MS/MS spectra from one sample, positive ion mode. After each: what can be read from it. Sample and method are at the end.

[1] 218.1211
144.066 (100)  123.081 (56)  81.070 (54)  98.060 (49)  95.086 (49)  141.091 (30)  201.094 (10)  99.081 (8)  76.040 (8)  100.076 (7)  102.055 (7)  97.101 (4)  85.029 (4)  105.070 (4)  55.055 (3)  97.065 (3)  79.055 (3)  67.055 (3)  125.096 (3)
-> Mass differences fit NH3 to 201.094. Best ion formula, uncertain: C10H20NO2S+. Confidence 0.68. RT 149 s.

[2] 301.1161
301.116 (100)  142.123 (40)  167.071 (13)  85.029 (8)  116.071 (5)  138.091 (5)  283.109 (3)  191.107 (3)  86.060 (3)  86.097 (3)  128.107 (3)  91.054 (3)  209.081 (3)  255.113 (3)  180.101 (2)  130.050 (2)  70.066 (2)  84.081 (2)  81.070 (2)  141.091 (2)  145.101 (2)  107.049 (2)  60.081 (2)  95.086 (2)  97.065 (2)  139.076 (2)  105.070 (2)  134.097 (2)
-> By mass alone: 116.071 C5H10NO2+, 86.060 C4H8NO+, 85.029 C4H5O2+. Often a marker: 85.029 (the acylcarnitine marker); isomers are possible. Ranked ion formulas (unconfirmed): C14H18N2NaO4+, score 0.10. RT 136 s.

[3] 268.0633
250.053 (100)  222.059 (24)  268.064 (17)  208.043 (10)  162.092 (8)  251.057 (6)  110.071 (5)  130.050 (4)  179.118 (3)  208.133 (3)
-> Mass differences fit H2O to 250.053, CH2O2 to 222.059. Likely formula C12H13NO4S ([M+H]+, ion C12H14NO4S+). Confidence 0.87. RT 131 s.

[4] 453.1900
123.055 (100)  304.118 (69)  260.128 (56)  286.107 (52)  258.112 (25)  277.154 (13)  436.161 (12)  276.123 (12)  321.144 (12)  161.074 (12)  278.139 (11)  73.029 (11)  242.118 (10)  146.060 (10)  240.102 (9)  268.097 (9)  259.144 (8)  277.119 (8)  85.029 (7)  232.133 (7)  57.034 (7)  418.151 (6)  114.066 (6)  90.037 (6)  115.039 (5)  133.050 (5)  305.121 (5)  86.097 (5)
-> By mass alone: 85.029 C4H5O2+, 73.029 C3H5O2+, 57.034 C3H5O+. Ranked ion formulas (unconfirmed): C18H33N2O9S+, score 0.59; C21H29N2O9+, score 0.18; C22H33N2O4S2+, score 0.11. RT 122 s.

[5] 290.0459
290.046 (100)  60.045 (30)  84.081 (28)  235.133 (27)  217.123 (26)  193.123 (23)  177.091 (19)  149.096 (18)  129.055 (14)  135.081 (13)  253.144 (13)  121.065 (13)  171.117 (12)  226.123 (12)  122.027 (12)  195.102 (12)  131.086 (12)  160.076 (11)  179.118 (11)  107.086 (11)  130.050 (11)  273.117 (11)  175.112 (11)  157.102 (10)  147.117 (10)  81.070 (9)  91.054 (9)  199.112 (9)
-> [M+Na]+ of C12H13NO4S; best candidate, uncertain: Aladorian, COc1ccc2c(c1)CN(C(=O)C(=O)O)CCS2. Confidence 0.58. RT 141 s.
Chance of each structure for C12H13NO4S [M+Na]+: Aladorian, COc1ccc2c(c1)CN(C(=O)C(=O)O)CCS2, p=58% | 6-methylsulfonyl-1-(oxiran-2-ylmethoxy)indole, CS(=O)(=O)c1ccc2ccn(OCC3CO3)c2c1, p=6% | something else, p=36%

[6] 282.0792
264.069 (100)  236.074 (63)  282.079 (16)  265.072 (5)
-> Mass differences fit H2O to 264.069, CH2O2 to 236.074. Peaks explained: 264.069 C13H14NO3S+, 236.074 C12H14NO2S+. Best ion formula, uncertain: C13H16NO4S+. Confidence 0.73. RT 153 s.

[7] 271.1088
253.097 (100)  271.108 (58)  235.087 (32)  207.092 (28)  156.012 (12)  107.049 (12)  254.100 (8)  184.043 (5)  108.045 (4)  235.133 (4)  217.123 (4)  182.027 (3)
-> Mass differences fit H2O to 253.097, 2 H2O to 235.087, CH2O2 + H2O to 207.092. Ranked ion formulas (unconfirmed): C15H15N2O3+, score 0.62. The first would be C15H14N2O3 as [M+H]+. RT 134 s.

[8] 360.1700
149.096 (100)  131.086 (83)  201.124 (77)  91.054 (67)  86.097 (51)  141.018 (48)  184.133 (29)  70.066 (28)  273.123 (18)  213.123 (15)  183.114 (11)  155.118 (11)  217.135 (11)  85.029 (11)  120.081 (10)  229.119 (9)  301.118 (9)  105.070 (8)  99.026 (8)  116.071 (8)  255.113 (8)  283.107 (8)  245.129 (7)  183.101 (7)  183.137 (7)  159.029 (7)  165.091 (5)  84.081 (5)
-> By mass alone: 131.086 C10H11+, 91.054 C7H7+, 86.097 C5H12N+. Often a marker: 91.054 (benzyl or tropylium), 86.097 (leucine or isoleucine immonium); isomers are possible. RT 138 s.

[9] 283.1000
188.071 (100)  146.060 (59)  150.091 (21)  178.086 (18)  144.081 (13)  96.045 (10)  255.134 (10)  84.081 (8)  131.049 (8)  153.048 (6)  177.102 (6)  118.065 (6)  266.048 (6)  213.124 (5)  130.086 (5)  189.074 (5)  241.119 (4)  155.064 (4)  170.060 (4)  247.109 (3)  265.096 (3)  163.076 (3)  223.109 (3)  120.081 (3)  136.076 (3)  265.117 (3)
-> Reads as calcium adduct ion (CaC8H23N2O4S+). Confidence 0.53. RT 116 s.

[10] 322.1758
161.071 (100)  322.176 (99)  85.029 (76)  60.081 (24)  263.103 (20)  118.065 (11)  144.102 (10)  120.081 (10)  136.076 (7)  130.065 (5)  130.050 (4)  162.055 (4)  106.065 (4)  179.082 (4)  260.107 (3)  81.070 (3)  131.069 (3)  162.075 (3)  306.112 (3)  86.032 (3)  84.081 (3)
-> Mass differences fit C3H9N to 263.103. Likely formula C16H23N3O4 ([M+H]+, ion C16H24N3O4+). Confidence 0.80. RT 136 s.

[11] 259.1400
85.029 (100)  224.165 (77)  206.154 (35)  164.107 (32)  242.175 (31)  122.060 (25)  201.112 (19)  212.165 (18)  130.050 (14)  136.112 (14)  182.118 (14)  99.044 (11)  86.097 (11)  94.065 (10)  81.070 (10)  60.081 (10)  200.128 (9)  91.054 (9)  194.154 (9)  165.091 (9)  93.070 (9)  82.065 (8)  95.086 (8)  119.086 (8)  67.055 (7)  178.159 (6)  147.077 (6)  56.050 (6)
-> By mass alone: 136.112 C9H14N+, 130.050 C5H8NO3+, 85.029 C4H5O2+. Often a marker: 85.029 (the acylcarnitine marker); isomers are possible. RT 141 s.

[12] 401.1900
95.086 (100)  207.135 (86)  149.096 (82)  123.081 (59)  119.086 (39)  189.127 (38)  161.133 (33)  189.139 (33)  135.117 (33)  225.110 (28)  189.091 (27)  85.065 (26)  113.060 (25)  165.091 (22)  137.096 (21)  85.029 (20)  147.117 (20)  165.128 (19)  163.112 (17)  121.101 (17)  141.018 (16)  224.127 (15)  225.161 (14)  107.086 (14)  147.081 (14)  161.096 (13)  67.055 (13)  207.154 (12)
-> By mass alone: 161.133 C12H17+, 119.086 C9H11+, 95.086 C7H11+. RT 124 s.

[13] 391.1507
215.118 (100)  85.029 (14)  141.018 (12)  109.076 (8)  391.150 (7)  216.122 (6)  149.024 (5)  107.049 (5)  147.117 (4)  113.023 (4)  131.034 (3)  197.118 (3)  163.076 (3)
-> Mass differences fit C6H8O6 to 215.118. By mass alone: 109.076 C6H9N2+, 85.029 C4H5O2+. Ranked ion formulas (unconfirmed): C19H23N2O7+, score 0.35. RT 140 s.

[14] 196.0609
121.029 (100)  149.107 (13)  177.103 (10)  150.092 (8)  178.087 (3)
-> Mass differences fit C2H5NO2 to 121.029. The ion is C9H10NO4+. This scan alone may not settle the call. Confidence 0.98. RT 131 s.

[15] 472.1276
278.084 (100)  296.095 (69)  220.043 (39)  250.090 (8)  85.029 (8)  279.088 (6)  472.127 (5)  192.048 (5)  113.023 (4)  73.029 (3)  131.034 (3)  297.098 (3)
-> Mass differences fit C6H8O6 to 296.095. By mass alone: 85.029 C4H5O2+. Ranked ion formulas (unconfirmed): C20H26NO10S+, score 0.18. RT 142 s.

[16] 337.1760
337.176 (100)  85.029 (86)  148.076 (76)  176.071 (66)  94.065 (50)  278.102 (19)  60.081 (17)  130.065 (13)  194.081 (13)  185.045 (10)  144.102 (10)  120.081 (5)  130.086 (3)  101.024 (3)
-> Mass differences fit C3H9N to 278.102. Likely formula C17H24N2O5 ([M+H]+, ion C17H25N2O5+). Confidence 0.90. RT 135 s.
Chance of each structure for C17H24N2O5 [M+H]+: C[N+](C)(C)CC(CC(=O)[O-])OC(=O)CCC(=O)Nc1ccccc1 (in silico), p=22% | something else, p=78%

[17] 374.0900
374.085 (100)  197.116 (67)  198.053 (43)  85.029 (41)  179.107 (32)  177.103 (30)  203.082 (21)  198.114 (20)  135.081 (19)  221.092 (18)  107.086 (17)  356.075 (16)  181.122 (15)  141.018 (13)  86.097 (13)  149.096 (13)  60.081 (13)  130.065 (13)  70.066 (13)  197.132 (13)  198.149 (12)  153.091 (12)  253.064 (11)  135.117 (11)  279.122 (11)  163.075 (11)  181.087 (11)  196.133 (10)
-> By mass alone: 107.086 C8H11+, 86.097 C5H12N+, 85.029 C4H5O2+. Often a marker: 86.097 (leucine or isoleucine immonium), 85.029 (the acylcarnitine marker); isomers are possible. Ranked ion formulas (unconfirmed): C18H17ClN3O4+, score 0.16. RT 129 s.

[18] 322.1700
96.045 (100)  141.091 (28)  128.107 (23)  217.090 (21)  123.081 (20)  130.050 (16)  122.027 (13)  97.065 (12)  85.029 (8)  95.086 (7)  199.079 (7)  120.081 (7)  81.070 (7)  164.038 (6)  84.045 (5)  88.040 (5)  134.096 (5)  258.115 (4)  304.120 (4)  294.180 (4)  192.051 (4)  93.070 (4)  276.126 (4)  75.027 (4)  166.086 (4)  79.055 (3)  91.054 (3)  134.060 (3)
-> By mass alone: 130.050 C5H8NO3+, 95.086 C7H11+, 85.029 C4H5O2+. Ranked ion formulas (unconfirmed): C14H28NO5S+, score 0.18. RT 122 s.

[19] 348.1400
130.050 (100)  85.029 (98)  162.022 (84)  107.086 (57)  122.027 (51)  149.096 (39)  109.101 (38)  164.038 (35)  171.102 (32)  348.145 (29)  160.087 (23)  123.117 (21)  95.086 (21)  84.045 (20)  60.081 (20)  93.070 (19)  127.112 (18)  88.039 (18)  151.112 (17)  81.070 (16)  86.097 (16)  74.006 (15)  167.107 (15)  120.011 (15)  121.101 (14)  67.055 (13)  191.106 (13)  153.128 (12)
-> Ranked ion formulas (unconfirmed): C13H22N3O8+, score 0.51. The first would be C13H21N3O8 as [M+H]+. If C13H22N3O8+: fragment formulas: 130.050 C5H8NO3+, 107.086 C8H11+, 85.029 C4H5O2+. RT 151 s.

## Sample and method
Organism or sample type: Homo sapiens
MS platform: Q Exactive
Preparation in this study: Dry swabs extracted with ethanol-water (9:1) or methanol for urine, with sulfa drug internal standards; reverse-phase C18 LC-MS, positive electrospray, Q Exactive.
Extract: methanol
Method: C18 positive ESI, Q Exactive
Clinical group: healthy
Material: urine
Data set: Amerindians UrbanizationGradient
Tags: feces, urine, skin, urban
